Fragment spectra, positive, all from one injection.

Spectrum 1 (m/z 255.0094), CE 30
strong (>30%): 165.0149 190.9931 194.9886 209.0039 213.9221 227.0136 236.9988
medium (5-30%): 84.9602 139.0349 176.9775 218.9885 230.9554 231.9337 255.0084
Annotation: Unknown. RT = 2.3 min

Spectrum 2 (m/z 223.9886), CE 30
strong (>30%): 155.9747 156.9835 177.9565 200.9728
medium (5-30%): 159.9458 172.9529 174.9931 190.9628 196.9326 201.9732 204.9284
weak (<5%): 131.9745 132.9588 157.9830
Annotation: Likely inorganic or metal-containing ion. RT = 2.3 min

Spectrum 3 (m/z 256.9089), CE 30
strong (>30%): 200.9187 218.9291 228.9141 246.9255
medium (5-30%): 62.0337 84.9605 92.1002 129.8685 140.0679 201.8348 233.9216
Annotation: Likely inorganic or metal-containing ion. RT = 2.3 min

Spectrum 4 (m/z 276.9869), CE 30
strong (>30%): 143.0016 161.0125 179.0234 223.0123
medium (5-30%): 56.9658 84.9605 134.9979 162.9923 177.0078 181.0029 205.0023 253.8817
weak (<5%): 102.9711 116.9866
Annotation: Reads as calcium adduct ion (CaC7H9O9+). RT = 2.3 min

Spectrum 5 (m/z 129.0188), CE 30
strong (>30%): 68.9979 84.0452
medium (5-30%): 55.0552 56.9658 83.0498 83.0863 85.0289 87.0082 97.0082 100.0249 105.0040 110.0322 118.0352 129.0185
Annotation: Small ions: 87.0082 C3H3O3+, 85.0289 C4H5O2+. RT = 2.3 min

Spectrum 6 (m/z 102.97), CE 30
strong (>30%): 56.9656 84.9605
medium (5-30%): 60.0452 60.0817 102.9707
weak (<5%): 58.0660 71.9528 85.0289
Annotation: No annotation. RT = 2.3 min

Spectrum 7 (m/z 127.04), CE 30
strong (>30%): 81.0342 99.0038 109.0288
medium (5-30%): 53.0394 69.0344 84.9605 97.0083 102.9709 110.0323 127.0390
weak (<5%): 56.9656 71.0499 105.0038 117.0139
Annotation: Small ions: 81.0342 C5H5O+, 69.0344 C4H5O+, 53.0394 C4H5+. RT = 2.3 min

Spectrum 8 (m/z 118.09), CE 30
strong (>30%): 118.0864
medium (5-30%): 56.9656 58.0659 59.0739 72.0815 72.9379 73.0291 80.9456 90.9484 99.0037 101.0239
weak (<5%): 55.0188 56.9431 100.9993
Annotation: Not annotated. RT = 2.3 min

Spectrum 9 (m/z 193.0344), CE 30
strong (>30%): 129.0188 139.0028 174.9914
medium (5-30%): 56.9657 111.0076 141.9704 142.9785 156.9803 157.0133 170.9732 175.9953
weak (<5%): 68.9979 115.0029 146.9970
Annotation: No confident match or formula. The spectrum may be mixed. RT = 2.3 min

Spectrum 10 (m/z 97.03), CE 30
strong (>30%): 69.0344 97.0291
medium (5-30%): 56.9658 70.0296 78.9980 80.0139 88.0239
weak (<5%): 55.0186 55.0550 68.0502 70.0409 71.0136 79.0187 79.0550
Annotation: Small ions: 79.0187 C5H3O+, 69.0344 C4H5O+. RT = 2.4 min

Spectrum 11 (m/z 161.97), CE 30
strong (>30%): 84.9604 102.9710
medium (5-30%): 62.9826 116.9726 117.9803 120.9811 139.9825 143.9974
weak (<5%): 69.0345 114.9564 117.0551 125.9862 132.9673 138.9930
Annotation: Likely inorganic or metal-containing ion. RT = 2.4 min

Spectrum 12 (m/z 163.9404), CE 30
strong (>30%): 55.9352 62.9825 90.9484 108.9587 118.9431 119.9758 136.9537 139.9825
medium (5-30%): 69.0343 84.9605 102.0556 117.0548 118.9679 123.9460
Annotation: Likely inorganic or metal-containing ion. RT = 2.4 min

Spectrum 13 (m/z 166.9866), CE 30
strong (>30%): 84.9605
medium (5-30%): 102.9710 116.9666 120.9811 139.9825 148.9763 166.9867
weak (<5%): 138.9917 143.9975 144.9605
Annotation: Likely inorganic or metal-containing ion. The spectrum may be mixed. RT = 2.4 min

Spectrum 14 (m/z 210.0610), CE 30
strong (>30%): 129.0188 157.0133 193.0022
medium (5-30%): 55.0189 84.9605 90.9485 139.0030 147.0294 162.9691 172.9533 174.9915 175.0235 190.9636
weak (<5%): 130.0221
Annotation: Small ions: 55.0189 C3H3O+. RT = 2.4 min

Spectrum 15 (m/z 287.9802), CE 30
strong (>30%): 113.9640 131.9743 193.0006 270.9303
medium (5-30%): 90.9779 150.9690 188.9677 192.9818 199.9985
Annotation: Likely inorganic or metal-containing ion. RT = 2.4 min

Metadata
Organism: Zea mays
MS platform: Thermo Q Exactive Orbitrap
Method: positive mode
Treatment: control temperature (normal day / normal night)
Material: Maize kernel
Time: 16 days after pollination
Sample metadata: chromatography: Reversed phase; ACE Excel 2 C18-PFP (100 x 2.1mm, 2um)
Title: 2014 Biotron Experiment Metabolites
Accession: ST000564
